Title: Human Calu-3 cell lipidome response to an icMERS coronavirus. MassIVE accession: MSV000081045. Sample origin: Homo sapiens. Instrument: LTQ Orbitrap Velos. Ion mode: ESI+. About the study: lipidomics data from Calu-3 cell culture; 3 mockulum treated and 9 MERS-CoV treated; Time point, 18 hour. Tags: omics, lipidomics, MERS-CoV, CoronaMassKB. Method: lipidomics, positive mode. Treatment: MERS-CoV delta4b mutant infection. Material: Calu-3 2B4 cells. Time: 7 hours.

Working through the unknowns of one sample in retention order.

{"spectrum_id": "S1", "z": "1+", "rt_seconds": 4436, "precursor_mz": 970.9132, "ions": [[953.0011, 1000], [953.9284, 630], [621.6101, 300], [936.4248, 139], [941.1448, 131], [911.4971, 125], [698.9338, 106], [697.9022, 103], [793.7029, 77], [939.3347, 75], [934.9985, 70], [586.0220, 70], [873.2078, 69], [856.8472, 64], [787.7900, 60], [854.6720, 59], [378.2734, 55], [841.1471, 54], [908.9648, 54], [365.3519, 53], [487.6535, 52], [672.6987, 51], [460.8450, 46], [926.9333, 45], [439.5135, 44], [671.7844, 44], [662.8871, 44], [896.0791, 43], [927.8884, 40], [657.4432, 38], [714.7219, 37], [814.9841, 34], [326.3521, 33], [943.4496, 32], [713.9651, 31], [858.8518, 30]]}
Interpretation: Ion formula probably C63H120NO5+. A better scan would help confirm this.

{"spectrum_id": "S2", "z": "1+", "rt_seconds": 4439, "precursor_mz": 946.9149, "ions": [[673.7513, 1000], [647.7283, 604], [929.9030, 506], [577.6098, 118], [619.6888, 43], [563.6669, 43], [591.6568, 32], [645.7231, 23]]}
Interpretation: Ion formula probably C61H120NO5+.

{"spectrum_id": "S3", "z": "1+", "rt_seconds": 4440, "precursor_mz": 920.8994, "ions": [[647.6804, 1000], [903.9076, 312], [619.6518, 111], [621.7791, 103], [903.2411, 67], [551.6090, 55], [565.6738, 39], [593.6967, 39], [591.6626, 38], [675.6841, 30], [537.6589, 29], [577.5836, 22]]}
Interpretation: Ion formula probably C59H118NO5+. A better scan would help confirm this.

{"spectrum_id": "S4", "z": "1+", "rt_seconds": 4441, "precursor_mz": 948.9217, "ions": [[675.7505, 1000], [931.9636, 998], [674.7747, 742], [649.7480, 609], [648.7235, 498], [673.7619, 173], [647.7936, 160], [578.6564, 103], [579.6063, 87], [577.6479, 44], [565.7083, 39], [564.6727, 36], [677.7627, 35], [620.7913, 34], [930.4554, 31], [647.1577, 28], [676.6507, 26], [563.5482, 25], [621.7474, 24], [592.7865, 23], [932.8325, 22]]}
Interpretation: Ion formula probably C61H120NO5+. The selected precursor is its M+2 isotope peak.

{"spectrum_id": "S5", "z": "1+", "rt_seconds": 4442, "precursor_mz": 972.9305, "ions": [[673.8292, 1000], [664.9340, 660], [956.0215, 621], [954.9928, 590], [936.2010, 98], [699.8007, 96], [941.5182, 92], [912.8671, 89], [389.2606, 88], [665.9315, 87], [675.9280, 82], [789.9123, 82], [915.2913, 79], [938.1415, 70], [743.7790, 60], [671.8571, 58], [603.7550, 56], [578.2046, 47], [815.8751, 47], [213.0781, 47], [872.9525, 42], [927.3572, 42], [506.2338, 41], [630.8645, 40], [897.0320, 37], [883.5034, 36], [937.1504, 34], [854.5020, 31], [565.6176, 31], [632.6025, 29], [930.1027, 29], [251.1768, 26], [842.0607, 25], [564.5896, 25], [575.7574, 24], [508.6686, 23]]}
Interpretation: Ion formula probably C63H122NO5+. A better scan would help confirm this.

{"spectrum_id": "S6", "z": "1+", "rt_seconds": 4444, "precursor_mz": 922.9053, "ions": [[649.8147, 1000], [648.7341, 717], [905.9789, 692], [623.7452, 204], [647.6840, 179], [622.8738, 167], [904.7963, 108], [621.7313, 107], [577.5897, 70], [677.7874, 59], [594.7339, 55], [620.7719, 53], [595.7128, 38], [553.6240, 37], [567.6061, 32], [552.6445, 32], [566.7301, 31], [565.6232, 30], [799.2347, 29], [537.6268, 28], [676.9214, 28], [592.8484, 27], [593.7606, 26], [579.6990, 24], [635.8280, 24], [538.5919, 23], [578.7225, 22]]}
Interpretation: Ion formula probably C59H118NO5+. The selected precursor is its M+2 isotope peak.

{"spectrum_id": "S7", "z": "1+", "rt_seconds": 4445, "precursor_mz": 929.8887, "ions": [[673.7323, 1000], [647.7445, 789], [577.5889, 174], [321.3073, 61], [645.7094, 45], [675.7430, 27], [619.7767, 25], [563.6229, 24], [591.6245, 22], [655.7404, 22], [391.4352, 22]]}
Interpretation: Ion formula probably C61H117O5+. A better scan would help confirm this.

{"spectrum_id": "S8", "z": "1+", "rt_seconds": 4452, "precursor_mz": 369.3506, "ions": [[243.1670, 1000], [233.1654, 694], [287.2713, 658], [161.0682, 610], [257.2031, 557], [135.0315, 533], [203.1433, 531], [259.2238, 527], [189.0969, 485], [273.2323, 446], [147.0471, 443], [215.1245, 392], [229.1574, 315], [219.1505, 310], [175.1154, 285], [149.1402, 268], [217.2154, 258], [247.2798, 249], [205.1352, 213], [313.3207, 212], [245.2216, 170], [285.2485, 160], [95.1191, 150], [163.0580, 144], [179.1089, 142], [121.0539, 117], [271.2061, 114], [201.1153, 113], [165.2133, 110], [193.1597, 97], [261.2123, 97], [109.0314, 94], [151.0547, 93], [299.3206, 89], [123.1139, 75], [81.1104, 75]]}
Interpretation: Composition C27H45+; not identified further. A better scan would help confirm this. Much of the strong signal is not assigned to this ion.

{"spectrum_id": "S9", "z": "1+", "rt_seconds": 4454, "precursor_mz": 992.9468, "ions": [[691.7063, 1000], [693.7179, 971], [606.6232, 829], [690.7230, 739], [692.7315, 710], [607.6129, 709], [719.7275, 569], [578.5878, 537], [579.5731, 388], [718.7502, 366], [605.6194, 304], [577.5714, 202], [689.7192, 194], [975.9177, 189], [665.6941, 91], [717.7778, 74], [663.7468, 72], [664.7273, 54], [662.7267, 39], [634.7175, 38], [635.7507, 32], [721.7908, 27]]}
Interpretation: Ion formula probably C63H124NO6+. The selected precursor is its M+2 isotope peak.

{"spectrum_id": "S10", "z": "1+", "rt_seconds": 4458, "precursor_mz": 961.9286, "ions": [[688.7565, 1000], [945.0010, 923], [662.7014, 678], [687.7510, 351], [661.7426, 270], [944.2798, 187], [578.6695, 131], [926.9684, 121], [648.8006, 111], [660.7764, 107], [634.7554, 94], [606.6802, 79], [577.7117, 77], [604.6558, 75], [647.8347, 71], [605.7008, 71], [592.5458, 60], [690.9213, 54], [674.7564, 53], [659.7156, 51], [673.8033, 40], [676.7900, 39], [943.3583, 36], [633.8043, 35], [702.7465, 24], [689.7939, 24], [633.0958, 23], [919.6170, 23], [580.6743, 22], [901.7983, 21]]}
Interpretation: Ion formula probably C62H122NO5+. The selected precursor is its M+1 isotope peak.

{"spectrum_id": "S11", "z": "1+", "rt_seconds": 4461, "precursor_mz": 960.9305, "ions": [[687.7640, 1000], [661.7215, 983, "C46H93O+"], [943.9063, 905, "C62H119O5+ (NH3 lost)"], [577.6798, 302], [647.7474, 162], [926.0993, 161], [675.7648, 147], [673.7621, 136], [659.7599, 136], [633.7859, 117], [605.6786, 102], [603.6743, 71], [591.6266, 70], [689.7416, 41], [663.8044, 35], [575.6818, 35], [701.9233, 30], [579.6311, 27], [563.5712, 25], [944.8165, 24], [688.7161, 23], [715.8043, 23]]}
Interpretation: Ion formula probably C62H122NO5+.

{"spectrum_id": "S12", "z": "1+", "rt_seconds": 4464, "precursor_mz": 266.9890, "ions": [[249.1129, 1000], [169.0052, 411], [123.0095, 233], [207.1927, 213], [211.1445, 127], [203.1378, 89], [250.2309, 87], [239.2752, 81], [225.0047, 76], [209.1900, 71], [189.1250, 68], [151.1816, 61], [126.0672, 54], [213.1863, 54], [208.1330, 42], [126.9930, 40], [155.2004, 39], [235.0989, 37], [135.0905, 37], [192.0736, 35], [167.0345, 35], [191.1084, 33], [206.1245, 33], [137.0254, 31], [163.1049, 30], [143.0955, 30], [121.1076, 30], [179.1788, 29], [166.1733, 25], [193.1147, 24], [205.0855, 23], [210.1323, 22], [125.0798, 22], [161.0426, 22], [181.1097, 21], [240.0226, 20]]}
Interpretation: Reads as inorganic or metal-containing ion. A better scan would help confirm this.

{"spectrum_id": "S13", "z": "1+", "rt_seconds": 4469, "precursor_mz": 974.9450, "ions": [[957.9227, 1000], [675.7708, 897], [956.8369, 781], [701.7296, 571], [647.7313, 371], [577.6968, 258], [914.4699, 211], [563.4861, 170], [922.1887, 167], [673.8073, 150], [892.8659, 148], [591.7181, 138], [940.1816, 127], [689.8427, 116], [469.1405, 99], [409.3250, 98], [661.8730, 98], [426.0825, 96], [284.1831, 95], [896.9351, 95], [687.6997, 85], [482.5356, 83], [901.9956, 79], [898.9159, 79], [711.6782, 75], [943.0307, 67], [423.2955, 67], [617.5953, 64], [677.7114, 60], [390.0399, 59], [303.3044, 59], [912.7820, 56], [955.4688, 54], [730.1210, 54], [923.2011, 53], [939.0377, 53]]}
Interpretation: Ion formula probably C63H124NO5+.

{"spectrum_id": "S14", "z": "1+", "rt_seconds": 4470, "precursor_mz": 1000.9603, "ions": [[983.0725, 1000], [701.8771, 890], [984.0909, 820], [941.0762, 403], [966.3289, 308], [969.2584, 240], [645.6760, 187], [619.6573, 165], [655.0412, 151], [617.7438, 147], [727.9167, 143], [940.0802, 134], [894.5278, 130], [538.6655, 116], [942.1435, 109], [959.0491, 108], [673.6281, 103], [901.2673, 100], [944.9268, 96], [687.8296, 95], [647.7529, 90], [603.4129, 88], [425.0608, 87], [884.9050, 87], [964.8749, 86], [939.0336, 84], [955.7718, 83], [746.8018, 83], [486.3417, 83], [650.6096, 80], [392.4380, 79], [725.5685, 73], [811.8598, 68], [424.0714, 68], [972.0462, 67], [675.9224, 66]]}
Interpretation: Ion formula probably C65H126NO5+. A better scan would help confirm this.

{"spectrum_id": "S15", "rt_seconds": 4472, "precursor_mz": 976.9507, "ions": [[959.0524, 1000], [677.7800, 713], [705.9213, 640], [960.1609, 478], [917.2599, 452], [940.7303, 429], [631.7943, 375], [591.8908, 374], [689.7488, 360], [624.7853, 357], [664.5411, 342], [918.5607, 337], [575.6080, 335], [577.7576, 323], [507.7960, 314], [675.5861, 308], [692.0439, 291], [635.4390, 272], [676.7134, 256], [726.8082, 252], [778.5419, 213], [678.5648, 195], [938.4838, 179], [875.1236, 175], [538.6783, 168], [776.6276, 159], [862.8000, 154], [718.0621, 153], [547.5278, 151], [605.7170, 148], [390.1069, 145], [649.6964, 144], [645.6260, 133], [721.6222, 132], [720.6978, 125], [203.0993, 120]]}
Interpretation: Ion formula probably C63H124NO5+. The selected precursor is its M+2 isotope peak.

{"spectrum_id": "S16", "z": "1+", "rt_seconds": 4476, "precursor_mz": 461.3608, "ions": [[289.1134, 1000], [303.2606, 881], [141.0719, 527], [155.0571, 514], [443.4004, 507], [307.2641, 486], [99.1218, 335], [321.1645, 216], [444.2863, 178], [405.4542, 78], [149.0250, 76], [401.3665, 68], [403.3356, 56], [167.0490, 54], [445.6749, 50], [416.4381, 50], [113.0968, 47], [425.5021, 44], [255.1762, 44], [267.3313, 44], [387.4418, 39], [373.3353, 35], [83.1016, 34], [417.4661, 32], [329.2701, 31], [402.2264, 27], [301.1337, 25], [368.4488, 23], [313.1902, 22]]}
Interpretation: Ion formula probably C29H49O4+. A better scan would help confirm this. Much of the strong signal is not assigned to this ion.
